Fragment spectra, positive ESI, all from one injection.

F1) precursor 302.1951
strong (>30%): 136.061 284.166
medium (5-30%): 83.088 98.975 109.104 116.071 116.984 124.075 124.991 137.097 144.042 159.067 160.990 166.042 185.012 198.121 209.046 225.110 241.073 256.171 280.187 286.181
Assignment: Tentative composition C15H28NO5+. Much of the strong signal is not assigned to this ion. RT 254 s.

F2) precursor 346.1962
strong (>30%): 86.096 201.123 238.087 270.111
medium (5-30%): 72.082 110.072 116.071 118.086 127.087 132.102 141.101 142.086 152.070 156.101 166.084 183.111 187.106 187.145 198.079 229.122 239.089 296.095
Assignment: Ion C15H28N3O6+, likely [M+H]+ of C15H27N3O6; structure open. RT 134 s.

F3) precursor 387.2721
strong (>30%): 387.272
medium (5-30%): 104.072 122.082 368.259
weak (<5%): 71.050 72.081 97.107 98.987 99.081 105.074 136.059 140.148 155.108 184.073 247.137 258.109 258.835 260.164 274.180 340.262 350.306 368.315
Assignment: Fragments with one fitting formula: 122.082 C4H12NO3+, 72.081 C4H10N+, 71.050 C4H7O+. RT 367 s.

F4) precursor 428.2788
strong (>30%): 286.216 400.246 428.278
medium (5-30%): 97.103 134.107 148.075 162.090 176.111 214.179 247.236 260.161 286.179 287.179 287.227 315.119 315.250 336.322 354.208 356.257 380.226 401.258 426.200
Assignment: Tentative composition C26H38NO4+. RT 561 s.

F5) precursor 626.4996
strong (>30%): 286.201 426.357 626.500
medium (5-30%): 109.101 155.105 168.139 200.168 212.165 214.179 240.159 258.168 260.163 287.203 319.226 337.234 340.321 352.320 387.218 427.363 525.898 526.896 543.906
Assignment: Fragments with one fitting formula: 109.101 C8H13+. RT 631 s.

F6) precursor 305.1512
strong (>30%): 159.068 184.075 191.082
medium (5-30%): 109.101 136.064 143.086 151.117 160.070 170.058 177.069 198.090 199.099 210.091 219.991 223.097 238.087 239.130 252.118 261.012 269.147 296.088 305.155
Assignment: Fragments with one fitting formula: 143.086 C11H11+, 109.101 C8H13+. RT 285 s.

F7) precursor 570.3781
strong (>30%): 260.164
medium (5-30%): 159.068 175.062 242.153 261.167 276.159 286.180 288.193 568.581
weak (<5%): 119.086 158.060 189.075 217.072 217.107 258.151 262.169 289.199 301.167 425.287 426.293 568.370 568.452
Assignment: Tentative formulas, best first: C34H52NO6+, score 0.40. RT 595 s.

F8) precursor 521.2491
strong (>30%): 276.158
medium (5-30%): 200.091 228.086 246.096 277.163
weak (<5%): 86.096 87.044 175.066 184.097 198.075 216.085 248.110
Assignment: Not annotated. RT 255 s.

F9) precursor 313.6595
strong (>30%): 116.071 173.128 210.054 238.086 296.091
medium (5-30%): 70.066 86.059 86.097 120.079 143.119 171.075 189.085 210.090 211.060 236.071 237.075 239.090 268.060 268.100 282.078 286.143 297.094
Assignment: Fragments with one fitting formula: 86.097 C5H12N+, 86.059 C4H8NO+. Possible markers: 86.097 (leucine or isoleucine immonium). RT 128 s.

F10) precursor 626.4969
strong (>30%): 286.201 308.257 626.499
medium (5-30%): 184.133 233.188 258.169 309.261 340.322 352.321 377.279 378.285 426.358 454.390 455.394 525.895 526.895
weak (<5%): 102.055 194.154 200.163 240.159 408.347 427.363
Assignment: Tentative formulas, best first: C36H68NO7+, score 0.55. If C36H68NO7+: fragments: 454.390 C27H52NO4+, 426.358 C25H48NO4+, 408.347 C25H46NO3+, 352.321 C22H42NO2+, 340.322 C21H42NO2+, 308.257 C19H34NO2+, 286.201 C15H28NO4+, 258.169 C13H24NO4+, 233.188 C16H25O+, 200.163 C11H22NO2+, 194.154 C12H20NO+, 184.133 C10H18NO2+. RT 601 s.

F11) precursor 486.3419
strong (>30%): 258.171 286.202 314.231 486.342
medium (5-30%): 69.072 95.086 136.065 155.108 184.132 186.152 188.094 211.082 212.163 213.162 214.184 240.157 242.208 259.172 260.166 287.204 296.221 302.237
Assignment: Fragments with one fitting formula: 95.086 C7H11+. RT 362 s.

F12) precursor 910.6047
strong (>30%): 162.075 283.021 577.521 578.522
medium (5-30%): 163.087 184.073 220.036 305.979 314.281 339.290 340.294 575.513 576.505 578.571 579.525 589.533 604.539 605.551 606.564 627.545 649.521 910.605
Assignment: Unknown. RT 779 s.

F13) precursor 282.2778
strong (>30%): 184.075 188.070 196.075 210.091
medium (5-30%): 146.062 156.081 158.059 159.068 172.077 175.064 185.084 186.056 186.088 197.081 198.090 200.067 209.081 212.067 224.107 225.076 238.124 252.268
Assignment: Mass differences fit CH2O to 252.268. RT 348 s.

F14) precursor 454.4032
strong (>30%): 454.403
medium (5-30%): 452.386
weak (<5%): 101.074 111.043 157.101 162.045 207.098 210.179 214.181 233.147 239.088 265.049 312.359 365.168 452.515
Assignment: Fragments with one fitting formula: 157.101 C12H13+. Tentative formulas, best first: C31H52NO+, score 0.29. RT 670 s.

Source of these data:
Organism: Pseudomonas aeruginosa
MS platform: impact
Strain: PAO1
Time: 72 h
Setting: static 24-well plate, 37 C
Porcine gastric mucin % w/v: 0.5
Medium: Soothill artificial sputum medium
Study: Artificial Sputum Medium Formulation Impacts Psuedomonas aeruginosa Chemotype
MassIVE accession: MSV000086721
